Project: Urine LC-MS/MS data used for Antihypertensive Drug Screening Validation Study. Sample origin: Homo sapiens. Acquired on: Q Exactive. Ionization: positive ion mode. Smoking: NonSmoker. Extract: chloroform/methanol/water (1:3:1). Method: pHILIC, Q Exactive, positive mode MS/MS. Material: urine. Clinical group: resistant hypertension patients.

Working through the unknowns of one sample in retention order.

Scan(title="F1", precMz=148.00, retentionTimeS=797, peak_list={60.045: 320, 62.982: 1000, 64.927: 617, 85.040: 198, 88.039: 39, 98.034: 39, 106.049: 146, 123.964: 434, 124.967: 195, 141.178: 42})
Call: Likely inorganic or metal-containing ion. A better scan would help confirm this.

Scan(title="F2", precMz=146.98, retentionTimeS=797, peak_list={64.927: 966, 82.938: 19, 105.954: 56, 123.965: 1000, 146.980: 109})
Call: Likely inorganic or metal-containing ion.

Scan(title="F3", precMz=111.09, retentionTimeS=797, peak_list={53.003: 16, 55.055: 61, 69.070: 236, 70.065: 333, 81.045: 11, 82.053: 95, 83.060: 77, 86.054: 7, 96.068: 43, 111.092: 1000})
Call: By mass alone: 83.060 C4H7N2+, 70.065 C4H8N+, 69.070 C5H9+. Commonly read as 70.065 (proline immonium), though other structures fit.

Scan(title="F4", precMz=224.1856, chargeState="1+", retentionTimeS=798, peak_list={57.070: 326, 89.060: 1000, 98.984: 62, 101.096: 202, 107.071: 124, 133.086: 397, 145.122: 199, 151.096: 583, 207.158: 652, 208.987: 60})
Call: By mass alone: 107.071 C4H11O3+.

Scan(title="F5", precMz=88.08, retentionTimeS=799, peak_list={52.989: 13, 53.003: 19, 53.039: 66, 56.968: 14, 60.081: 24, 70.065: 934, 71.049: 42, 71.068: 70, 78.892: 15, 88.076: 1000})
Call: No annotation.

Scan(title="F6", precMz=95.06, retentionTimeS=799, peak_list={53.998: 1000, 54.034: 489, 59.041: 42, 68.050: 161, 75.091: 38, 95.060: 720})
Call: By mass alone: 68.050 C4H6N+, 54.034 C3H4N+.

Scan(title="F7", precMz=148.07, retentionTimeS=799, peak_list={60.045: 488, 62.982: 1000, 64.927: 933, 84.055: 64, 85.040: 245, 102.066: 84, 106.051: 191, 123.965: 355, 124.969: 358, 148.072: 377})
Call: By mass alone: 102.066 C3H8N3O+, 85.040 C3H5N2O+, 84.055 C3H6N3+.

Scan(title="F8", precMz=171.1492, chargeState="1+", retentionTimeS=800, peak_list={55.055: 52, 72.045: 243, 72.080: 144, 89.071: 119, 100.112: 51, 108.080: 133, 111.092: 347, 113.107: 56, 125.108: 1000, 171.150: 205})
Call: By mass alone: 125.108 C7H13N2+, 113.107 C6H13N2+, 111.092 C6H11N2+, 100.112 C6H14N+, 89.071 C3H9N2O+, 72.080 C4H10N+, 72.045 C3H6NO+, 55.055 C4H7+.

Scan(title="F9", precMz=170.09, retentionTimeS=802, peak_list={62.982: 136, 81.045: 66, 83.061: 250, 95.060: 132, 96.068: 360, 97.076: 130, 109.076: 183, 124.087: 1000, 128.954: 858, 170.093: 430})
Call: No annotation.

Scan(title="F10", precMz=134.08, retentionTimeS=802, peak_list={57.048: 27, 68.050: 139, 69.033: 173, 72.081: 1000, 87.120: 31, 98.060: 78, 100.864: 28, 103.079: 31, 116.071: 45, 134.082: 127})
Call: By mass alone: 72.081 C4H10N+, 68.050 C4H6N+.

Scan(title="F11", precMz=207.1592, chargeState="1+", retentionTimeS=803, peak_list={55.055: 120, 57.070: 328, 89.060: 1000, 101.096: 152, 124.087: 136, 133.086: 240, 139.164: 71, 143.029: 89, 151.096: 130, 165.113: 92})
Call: By mass alone: 133.086 C6H13O3+, 124.087 C6H10N3+, 101.096 C6H13O+, 89.060 C4H9O2+, 57.070 C4H9+. Commonly read as 133.086 (polyethylene glycol unit), 89.060 (polyethylene glycol unit), though other structures fit.

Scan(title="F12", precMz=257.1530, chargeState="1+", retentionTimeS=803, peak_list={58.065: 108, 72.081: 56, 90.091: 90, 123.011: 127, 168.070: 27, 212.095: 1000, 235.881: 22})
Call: By mass alone: 90.091 C4H12NO+, 72.081 C4H10N+, 58.065 C3H8N+.

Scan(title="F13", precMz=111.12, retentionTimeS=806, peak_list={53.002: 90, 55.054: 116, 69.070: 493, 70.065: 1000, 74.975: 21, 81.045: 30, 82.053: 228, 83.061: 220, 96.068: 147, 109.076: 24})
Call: Unassigned.

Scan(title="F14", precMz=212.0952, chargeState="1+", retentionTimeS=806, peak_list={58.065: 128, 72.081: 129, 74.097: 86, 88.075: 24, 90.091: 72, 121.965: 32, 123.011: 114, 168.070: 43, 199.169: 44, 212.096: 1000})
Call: By mass alone: 90.091 C4H12NO+, 88.075 C4H10NO+, 74.097 C4H12N+, 72.081 C4H10N+, 58.065 C3H8N+.

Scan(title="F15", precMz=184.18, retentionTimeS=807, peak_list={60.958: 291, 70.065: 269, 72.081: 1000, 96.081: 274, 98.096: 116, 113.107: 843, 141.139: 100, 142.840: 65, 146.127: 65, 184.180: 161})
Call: By mass alone: 141.139 C8H17N2+, 113.107 C6H13N2+, 98.096 C6H12N+, 96.081 C6H10N+, 72.081 C4H10N+, 70.065 C4H8N+. Commonly read as 70.065 (proline immonium), though other structures fit.
